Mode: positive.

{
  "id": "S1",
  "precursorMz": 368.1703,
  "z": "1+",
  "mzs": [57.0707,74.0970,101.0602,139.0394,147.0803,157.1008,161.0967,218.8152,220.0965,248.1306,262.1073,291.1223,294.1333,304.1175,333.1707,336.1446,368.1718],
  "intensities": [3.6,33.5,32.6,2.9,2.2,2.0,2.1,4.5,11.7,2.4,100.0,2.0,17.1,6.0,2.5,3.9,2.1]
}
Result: Ion C18H26NO7+, likely [M+H]+ of C18H25NO7; structure open. (p = 0.73). RT = 378 s.
Fragment ions: 74.0970 C4H12N+ | 101.0602 C5H9O2+ | 220.0965 C12H14NO3+ loss of C6H12O4 | 262.1073 C14H16NO4+ loss of C4H10O3 | 368.1718 precursor

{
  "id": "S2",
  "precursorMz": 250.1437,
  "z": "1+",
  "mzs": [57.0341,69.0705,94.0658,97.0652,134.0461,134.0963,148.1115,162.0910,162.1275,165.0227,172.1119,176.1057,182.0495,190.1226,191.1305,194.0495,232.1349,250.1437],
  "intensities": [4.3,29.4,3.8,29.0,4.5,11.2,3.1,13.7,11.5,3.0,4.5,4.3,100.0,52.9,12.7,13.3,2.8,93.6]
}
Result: Ion formula C14H20NO3+; adduct and structure open. (p = 1.00). RT = 379 s.
Fragment ions: 57.0341 C3H5O+ loss of C11H15NO2 | 69.0705 C5H9+ loss of C9H11NO3 | 97.0652 C6H9O+ loss of C8H11NO2 | 134.0963 C9H12N+ loss of C5H8O3 | 162.0910 C10H12NO+ loss of C4H8O2 | 162.1275 C11H16N+ loss of C3H4O3 | 172.1119 C12H14N+ loss of C2H6O3 | 190.1226 C12H16NO+ loss of C2H4O2 | 191.1305 C12H17NO+• | 250.1437 precursor

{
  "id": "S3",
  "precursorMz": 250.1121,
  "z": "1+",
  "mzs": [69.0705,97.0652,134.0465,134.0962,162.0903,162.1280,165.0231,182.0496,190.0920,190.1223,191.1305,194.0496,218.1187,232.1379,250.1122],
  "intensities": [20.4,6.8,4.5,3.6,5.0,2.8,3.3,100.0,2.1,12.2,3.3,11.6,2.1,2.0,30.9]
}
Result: Likely N-(3-methylbut-2-enyl)-2-methylsulfanyl-7H-purin-6-amine, CSc1nc(NCC=C(C)C)c2[nH]cnc2n1 (C11H15N5S, [M+H]+). Likely class: Imidazopyrimidines. (p = 0.75). RT = 380 s.
Fragment ions: 69.0705 C5H9+ (*CC=C(C)C) | 134.0465 C5H4N5+ loss of C6H12S | 182.0496 C6H8N5S+ (*Nc1nc(SC)nc2nc[nH]c12) | 190.1223 C10H14N4+• | 194.0496 C7H8N5S+ (*CNc1nc(SC)nc2nc[nH]c12) | 250.1122 precursor
Structure candidates for C11H15N5S [M+H]+, most likely first: N-(3-methylbut-2-enyl)-2-methylsulfanyl-7H-purin-6-amine, CSc1nc(NCC=C(C)C)c2[nH]cnc2n1 0.75 | something else 0.25

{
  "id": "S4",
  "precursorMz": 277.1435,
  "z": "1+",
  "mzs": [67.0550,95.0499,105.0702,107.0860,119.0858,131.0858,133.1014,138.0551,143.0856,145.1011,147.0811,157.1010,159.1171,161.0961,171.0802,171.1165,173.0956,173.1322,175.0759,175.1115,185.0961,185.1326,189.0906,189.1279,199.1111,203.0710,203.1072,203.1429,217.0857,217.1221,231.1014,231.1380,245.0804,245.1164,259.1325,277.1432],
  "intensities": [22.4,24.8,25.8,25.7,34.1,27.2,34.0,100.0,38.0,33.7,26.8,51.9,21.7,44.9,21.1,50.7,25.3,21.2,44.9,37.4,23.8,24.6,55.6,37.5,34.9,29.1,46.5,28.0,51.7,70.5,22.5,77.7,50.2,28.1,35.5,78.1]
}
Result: Ion formula C16H21O4+; adduct and structure open. (p = 1.00). RT = 380 s.
Fragment ions: 67.0550 C5H7+ | 95.0499 C6H7O+ loss of C10H14O3 | 105.0702 C8H9+ loss of C8H12O4 | 107.0860 C8H11+ loss of C8H10O4 | 119.0858 C9H11+ loss of C7H10O4 | 131.0858 C10H11+ loss of C6H10O4 | 133.1014 C10H13+ loss of C6H8O4 | 143.0856 C11H11+ loss of C5H10O4 | 145.1011 C11H13+ loss of C5H8O4 | 147.0811 C10H11O+ loss of C6H10O3 | 157.1010 C12H13+ loss of C4H8O4 | 159.1171 C12H15+ loss of C4H6O4 | 161.0961 C11H13O+ loss of C5H8O3 | 171.0802 C12H11O+ loss of C4H10O3 | 171.1165 C13H15+ loss of C3H6O4 | 173.0956 C12H13O+ loss of C4H8O3 | 173.1322 C13H17+ loss of C3H4O4 | 175.0759 C11H11O2+ loss of C5H10O2 | 175.1115 C12H15O+ loss of C4H6O3 | 185.0961 C13H13O+ loss of C3H8O3 | 185.1326 C14H17+ loss of C2H4O4 | 189.0906 C12H13O2+ loss of C4H8O2 | 189.1279 C13H17O+ loss of C3H4O3 | 203.0710 C12H11O3+ loss of C4H10O | 203.1072 C13H15O2+ loss of C3H6O2 | 203.1429 C14H19O+ loss of C2H2O3 | 217.0857 C13H13O3+ loss of C3H8O | 217.1221 C14H17O2+ loss of C2H4O2 | 231.1014 C14H15O3+ loss of C2H6O | 231.1380 C15H19O2+ loss of CH2O2 | 277.1432 precursor

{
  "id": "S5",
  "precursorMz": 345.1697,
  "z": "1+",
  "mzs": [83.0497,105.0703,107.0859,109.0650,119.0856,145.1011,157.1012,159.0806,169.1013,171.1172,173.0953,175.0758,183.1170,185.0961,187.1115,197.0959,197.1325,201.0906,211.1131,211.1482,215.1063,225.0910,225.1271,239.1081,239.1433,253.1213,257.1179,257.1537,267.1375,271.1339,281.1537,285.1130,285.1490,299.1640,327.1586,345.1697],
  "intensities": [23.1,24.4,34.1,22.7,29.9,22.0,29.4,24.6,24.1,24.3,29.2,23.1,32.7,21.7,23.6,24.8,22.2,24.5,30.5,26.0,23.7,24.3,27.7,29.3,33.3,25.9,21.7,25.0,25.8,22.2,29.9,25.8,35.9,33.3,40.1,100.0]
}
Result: Ion C20H25O5+, likely [M+H]+ of C20H24O5; structure open. (p = 0.71). RT = 383 s.
Fragment ions: 83.0497 C5H7O+ | 105.0703 C8H9+ | 107.0859 C8H11+ | 109.0650 C7H9O+ | 119.0856 C9H11+ | 145.1011 C11H13+ | 157.1012 C12H13+ loss of C8H12O5 | 159.0806 C11H11O+ loss of C9H14O4 | 169.1013 C13H13+ loss of C7H12O5 | 171.1172 C13H15+ loss of C7H10O5 | 175.0758 C11H11O2+ loss of C9H14O3 | 183.1170 C14H15+ loss of C6H10O5 | 185.0961 C13H13O+ loss of C7H12O4 | 187.1115 C13H15O+ loss of C7H10O4 | 197.0959 C14H13O+ loss of C6H12O4 | 197.1325 C15H17+ loss of C5H8O5 | 201.0906 C13H13O2+ loss of C7H12O3 | 211.1131 C15H15O+ loss of C5H10O4 | 211.1482 C16H19+ loss of C4H6O5 | 215.1063 C14H15O2+ loss of C6H10O3 | 225.0910 C15H13O2+ loss of C5H12O3 | 225.1271 C16H17O+ loss of C4H8O4 | 239.1081 C16H15O2+ loss of C4H10O3 | 239.1433 C17H19O+ loss of C3H6O4 | 257.1179 C16H17O3+ loss of C4H8O2 | 257.1537 C17H21O2+ loss of C3H4O3 | 271.1339 C17H19O3+ loss of C3H6O2 | 281.1537 C19H21O2+ loss of CH2O2 + H2O | 285.1130 C17H17O4+ loss of C3H8O | 285.1490 C18H21O3+ loss of C2H4O2 | 299.1640 C19H23O3+ loss of CH2O2 | 345.1697 precursor

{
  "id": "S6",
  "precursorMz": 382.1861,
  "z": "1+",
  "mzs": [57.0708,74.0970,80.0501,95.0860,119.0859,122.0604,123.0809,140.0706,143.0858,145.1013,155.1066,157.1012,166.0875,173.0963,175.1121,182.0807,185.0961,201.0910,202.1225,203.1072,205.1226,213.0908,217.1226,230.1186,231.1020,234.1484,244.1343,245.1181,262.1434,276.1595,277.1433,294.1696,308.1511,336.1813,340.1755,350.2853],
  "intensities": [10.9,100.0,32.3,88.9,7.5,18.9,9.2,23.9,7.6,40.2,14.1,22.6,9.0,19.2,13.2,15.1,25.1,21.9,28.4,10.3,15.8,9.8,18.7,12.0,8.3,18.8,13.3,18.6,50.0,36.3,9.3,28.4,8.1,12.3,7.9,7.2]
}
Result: Ion C19H28NO7+, likely [M+H]+ of C19H27NO7; structure open. (p = 0.87). RT = 383 s.
Fragment ions: 57.0708 C4H9+ | 74.0970 C4H12N+ | 80.0501 C5H6N+ | 95.0860 C7H11+ | 119.0859 C9H11+ | 122.0604 C7H8NO+ | 123.0809 C8H11O+ | 140.0706 C7H10NO2+ | 143.0858 C11H11+ | 145.1013 C11H13+ | 155.1066 C9H15O2+ | 157.1012 C12H13+ | 166.0875 C9H12NO2+ | 173.0963 C12H13O+ | 175.1121 C12H15O+ | 182.0807 C9H12NO3+ | 185.0961 C13H13O+ loss of C6H15NO6 | 201.0910 C13H13O2+ loss of C6H15NO5 | 202.1225 C13H16NO+ loss of C6H12O6 | 203.1072 C13H15O2+ loss of C6H13NO5 | 205.1226 C13H17O2+ loss of C6H11NO5 | 217.1226 C14H17O2+ loss of C5H11NO5 | 230.1186 C14H16NO2+ loss of C5H12O5 | 231.1020 C14H15O3+ loss of C5H13NO4 | 244.1343 C15H18NO2+ loss of C4H10O5 | 245.1181 C15H17O3+ loss of C4H11NO4 | 276.1595 C16H22NO3+ loss of C3H6O4 | 277.1433 C16H21O4+ loss of C3H7NO3 | 336.1813 C18H26NO5+ loss of CH2O2 | 340.1755 C17H26NO6+ loss of C2H2O

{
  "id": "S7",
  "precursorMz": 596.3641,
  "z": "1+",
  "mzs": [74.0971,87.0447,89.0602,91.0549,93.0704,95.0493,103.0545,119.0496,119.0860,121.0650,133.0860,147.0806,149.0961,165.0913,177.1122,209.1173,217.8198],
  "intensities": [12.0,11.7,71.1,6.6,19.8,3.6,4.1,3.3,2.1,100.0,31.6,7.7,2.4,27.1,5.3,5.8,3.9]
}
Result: Likely OCCOCCOCCOCCOCCOCCOCCOCCOCCOCCOCCOc1ccccc1 (C28H50O12, [M+NH4]+). (p = 0.77). RT = 387 s.
Fragment ions: 87.0447 C4H7O2+ | 89.0602 C4H9O2+ (*CCOCCO) | 91.0549 C7H7+ | 93.0704 C7H9+ | 103.0545 C8H7+ | 121.0650 C8H9O+ (*CCOc1ccccc1) | 133.0860 C6H13O3+ (*CCOCCOCCO) | 147.0806 C10H11O+ | 165.0913 C10H13O2+ (*CCOCCOc1ccccc1) | 177.1122 C8H17O4+ (*CCOCCOCCOCCO) | 209.1173 C12H17O3+ (*CCOCCOCCOc1ccccc1)
Structure candidates for C28H50O12 [M+NH4]+, most likely first: OCCOCCOCCOCCOCCOCCOCCOCCOCCOCCOCCOc1ccccc1 0.77 | something else 0.23

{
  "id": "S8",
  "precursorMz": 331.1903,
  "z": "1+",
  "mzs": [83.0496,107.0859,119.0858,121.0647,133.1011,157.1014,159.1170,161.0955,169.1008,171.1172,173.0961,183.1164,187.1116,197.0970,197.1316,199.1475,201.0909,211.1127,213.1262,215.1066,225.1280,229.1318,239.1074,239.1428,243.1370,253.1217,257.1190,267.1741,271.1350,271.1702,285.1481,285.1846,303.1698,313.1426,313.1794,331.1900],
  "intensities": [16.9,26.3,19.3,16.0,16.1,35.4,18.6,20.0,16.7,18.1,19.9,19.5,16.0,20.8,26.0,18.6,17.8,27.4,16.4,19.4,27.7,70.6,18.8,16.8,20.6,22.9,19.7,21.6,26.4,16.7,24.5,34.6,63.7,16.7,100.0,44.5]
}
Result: Ion formula C20H27O4+; adduct and structure open. RT = 388 s

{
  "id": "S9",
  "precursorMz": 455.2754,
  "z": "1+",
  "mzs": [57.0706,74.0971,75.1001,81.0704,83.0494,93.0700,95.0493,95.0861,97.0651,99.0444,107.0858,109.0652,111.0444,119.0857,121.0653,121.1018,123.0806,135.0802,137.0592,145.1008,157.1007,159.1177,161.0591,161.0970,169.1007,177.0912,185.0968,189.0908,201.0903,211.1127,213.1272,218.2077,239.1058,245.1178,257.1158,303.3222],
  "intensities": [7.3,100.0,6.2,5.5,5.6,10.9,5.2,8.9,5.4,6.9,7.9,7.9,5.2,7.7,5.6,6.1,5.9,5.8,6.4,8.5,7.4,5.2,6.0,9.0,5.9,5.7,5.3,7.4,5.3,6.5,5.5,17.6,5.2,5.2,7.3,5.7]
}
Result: Tentative composition C23H39N2O7+. This ion alone may not settle the call. (p = 0.89). RT = 388 s.
Fragment ions: 57.0706 C4H9+ | 74.0971 C4H12N+ | 81.0704 C6H9+ | 83.0494 C5H7O+ | 93.0700 C7H9+ | 95.0493 C6H7O+ | 95.0861 C7H11+ | 97.0651 C6H9O+ | 99.0444 C5H7O2+ | 107.0858 C8H11+ | 109.0652 C7H9O+ | 111.0444 C6H7O2+ | 119.0857 C9H11+ | 121.0653 C8H9O+ | 121.1018 C9H13+ | 123.0806 C8H11O+ | 135.0802 C9H11O+ | 137.0592 C8H9O2+ | 145.1008 C11H13+ | 157.1007 C12H13+ | 159.1177 C12H15+ | 161.0591 C10H9O2+ | 161.0970 C11H13O+ | 169.1007 C13H13+ | 177.0912 C11H13O2+ | 185.0968 C13H13O+ | 189.0908 C12H13O2+ | 211.1127 C15H15O+ | 213.1272 C15H17O+ | 245.1178 C15H17O3+

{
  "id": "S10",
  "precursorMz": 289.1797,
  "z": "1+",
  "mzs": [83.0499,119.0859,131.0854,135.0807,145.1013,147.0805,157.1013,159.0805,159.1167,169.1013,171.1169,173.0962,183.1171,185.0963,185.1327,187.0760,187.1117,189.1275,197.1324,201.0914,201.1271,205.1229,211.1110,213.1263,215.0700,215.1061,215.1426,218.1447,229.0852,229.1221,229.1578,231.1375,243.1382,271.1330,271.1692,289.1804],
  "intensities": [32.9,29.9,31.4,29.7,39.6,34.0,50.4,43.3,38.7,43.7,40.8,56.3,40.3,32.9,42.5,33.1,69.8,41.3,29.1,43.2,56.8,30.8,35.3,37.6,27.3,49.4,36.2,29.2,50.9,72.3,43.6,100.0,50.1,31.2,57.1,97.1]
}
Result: Ion formula C18H25O3+; adduct and structure open. (p = 1.00). RT = 390 s.
Fragment ions: 83.0499 C5H7O+ | 119.0859 C9H11+ loss of C9H14O3 | 131.0854 C10H11+ loss of C8H14O3 | 135.0807 C9H11O+ loss of C9H14O2 | 145.1013 C11H13+ loss of C7H12O3 | 147.0805 C10H11O+ loss of C8H14O2 | 157.1013 C12H13+ loss of C6H12O3 | 159.0805 C11H11O+ loss of C7H14O2 | 159.1167 C12H15+ loss of C6H10O3 | 169.1013 C13H13+ loss of C5H12O3 | 171.1169 C13H15+ loss of C5H10O3 | 173.0962 C12H13O+ loss of C6H12O2 | 183.1171 C14H15+ loss of C4H10O3 | 185.0963 C13H13O+ loss of C5H12O2 | 185.1327 C14H17+ loss of C4H8O3 | 187.0760 C12H11O2+ loss of C6H14O | 187.1117 C13H15O+ loss of C5H10O2 | 189.1275 C13H17O+ loss of C5H8O2 | 197.1324 C15H17+ loss of C3H8O3 | 201.0914 C13H13O2+ loss of C5H12O | 201.1271 C14H17O+ loss of C4H8O2 | 205.1229 C13H17O2+ loss of C5H8O | 229.1221 C15H17O2+ loss of C3H8O | 243.1382 C16H19O2+ loss of C2H6O | 271.1692 C18H23O2+ loss of H2O | 289.1804 precursor

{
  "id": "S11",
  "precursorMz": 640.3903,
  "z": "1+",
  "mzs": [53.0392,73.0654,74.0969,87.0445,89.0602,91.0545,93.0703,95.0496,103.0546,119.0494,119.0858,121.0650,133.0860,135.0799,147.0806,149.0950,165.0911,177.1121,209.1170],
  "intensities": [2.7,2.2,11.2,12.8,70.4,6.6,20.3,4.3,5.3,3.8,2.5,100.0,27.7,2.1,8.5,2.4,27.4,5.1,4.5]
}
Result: Likely OCCOCCOCCOCCOCCOCCOCCOCCOCCOCCOCCOCCOc1ccccc1 (C30H54O13, [M+NH4]+). (p = 0.75). RT = 392 s.
Fragment ions: 87.0445 C4H7O2+ | 89.0602 C4H9O2+ (*CCOCCO) | 91.0545 C7H7+ | 93.0703 C7H9+ | 95.0496 C6H7O+ (*Oc1ccccc1) | 103.0546 C8H7+ | 121.0650 C8H9O+ (*CCOc1ccccc1) | 133.0860 C6H13O3+ (*CCOCCOCCO) | 147.0806 C10H11O+ | 165.0911 C10H13O2+ (*CCOCCOc1ccccc1) | 177.1121 C8H17O4+ (*CCOCCOCCOCCO) | 209.1170 C12H17O3+ (*CCOCCOCCOc1ccccc1)
Structure candidates for C30H54O13 [M+NH4]+, most likely first: OCCOCCOCCOCCOCCOCCOCCOCCOCCOCCOCCOCCOc1ccccc1 0.75 | something else 0.25

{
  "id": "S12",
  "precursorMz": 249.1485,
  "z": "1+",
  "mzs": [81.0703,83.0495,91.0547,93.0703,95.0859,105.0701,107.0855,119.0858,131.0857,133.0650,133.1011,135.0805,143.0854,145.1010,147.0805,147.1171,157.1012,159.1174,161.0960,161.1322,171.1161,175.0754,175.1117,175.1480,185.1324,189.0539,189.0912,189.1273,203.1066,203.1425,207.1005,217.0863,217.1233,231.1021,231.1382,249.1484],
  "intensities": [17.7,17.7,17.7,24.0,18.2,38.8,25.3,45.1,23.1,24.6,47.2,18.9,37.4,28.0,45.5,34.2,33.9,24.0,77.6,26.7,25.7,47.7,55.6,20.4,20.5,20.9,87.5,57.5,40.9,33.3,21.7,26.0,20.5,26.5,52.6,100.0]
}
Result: Ion C15H21O3+, likely [M+H]+ of C15H20O3; structure open. (p = 0.84). RT = 393 s.
Fragment ions: 81.0703 C6H9+ loss of C9H12O3 | 83.0495 C5H7O+ loss of C10H14O2 | 91.0547 C7H7+ loss of C8H14O3 | 93.0703 C7H9+ loss of C8H12O3 | 95.0859 C7H11+ loss of C8H10O3 | 105.0701 C8H9+ loss of C7H12O3 | 107.0855 C8H11+ loss of C7H10O3 | 119.0858 C9H11+ loss of C6H10O3 | 131.0857 C10H11+ loss of C5H10O3 | 133.0650 C9H9O+ loss of C6H12O2 | 133.1011 C10H13+ loss of C5H8O3 | 135.0805 C9H11O+ loss of C6H10O2 | 143.0854 C11H11+ loss of C4H10O3 | 145.1010 C11H13+ loss of C4H8O3 | 147.0805 C10H11O+ loss of C5H10O2 | 147.1171 C11H15+ loss of C4H6O3 | 157.1012 C12H13+ loss of C3H8O3 | 159.1174 C12H15+ loss of C3H6O3 | 161.0960 C11H13O+ loss of C4H8O2 | 161.1322 C12H17+ loss of C3H4O3 | 175.0754 C11H11O2+ loss of C4H10O | 175.1117 C12H15O+ loss of C3H6O2 | 175.1480 C13H19+ loss of C2H2O3 | 185.1324 C14H17+ loss of CH2O2 + H2O | 189.0912 C12H13O2+ loss of C3H8O | 189.1273 C13H17O+ loss of C2H4O2 | 203.1066 C13H15O2+ loss of C2H6O | 217.1233 C14H17O2+ loss of CH4O | 231.1382 C15H19O2+ loss of H2O | 249.1484 precursor

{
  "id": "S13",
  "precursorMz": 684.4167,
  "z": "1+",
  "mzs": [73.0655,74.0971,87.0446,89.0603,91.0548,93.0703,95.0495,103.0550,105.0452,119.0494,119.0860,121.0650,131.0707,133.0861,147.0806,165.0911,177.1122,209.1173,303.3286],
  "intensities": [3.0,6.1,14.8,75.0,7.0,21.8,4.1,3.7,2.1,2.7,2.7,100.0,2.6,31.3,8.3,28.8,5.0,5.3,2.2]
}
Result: [M+NH4]+ of C32H58O14; best candidate, uncertain: OCCOCCOCCOCCOCCOCCOCCOCCOCCOCCOCCOCCOCCOc1ccccc1. (p = 0.61). RT = 397 s.
Fragment ions: 87.0446 C4H7O2+ | 89.0603 C4H9O2+ | 91.0548 C7H7+ | 93.0703 C7H9+ | 95.0495 C6H7O+ | 121.0650 C8H9O+ | 133.0861 C6H13O3+ | 147.0806 C10H11O+ | 165.0911 C10H13O2+ | 177.1122 C8H17O4+ | 209.1173 C12H17O3+
Structure candidates for C32H58O14 [M+NH4]+, most likely first: OCCOCCOCCOCCOCCOCCOCCOCCOCCOCCOCCOCCOCCOc1ccccc1 0.61 | something else 0.39

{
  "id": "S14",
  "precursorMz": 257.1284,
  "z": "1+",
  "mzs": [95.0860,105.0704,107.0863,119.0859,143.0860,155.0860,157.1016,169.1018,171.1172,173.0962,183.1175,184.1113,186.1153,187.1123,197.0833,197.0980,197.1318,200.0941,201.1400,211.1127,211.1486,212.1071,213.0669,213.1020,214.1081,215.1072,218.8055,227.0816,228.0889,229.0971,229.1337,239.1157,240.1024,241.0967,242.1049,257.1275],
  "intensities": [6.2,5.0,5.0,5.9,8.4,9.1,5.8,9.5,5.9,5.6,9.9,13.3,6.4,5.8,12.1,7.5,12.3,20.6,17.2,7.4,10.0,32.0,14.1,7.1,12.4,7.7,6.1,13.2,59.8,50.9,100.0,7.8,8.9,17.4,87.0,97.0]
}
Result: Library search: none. No confident formula. Losses from the precursor: CO to 229.1337, C2H4 to 229.0971, CH3NO to 212.1071. Low-mass fragments fit 173.0962 C12H13O+, 171.1172 C13H15+, 169.1018 C13H13+, 157.1016 C12H13+, 155.0860 C12H11+, 143.0860 C11H11+, 119.0859 C9H11+, 105.0704 C8H9+, 95.0860 C7H11+. RT = 398 s

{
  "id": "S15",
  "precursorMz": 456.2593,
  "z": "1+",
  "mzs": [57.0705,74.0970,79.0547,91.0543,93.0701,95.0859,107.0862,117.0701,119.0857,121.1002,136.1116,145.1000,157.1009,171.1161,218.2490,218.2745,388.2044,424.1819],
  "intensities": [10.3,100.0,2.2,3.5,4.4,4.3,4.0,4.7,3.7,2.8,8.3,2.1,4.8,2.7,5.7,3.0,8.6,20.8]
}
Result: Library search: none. Ranked ion formulas (unconfirmed): C23H38NO8+ (55% of fragment height). Low-mass fragments fit 74.0970 C4H12N+, 57.0705 C4H9+. RT = 400 s

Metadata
Source given for the study: environmental samples
MS platform: Q Exactive HF
Preparation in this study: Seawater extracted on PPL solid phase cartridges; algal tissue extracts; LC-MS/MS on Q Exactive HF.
Extract: PPL solid phase extraction
Setting: kelp forest site 2
Water position: Benthos
Material: seawater dissolved organic matter
Dataset: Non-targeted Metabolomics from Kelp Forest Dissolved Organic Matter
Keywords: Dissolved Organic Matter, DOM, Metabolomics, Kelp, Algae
